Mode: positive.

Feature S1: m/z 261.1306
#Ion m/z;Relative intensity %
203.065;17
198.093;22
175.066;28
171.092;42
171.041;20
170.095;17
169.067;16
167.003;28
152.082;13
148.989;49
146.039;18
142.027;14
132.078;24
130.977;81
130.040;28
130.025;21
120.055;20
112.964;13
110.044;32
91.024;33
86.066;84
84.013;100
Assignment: By mass alone: 120.055 C6H6N3+. Formula: undetermined. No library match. tR 66 s.

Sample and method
Sample origin: Staphylococcus sp.
MS platform: impact HD
This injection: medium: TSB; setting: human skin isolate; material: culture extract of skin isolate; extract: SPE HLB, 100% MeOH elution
Data set: Human Skin Microbiome Isolates
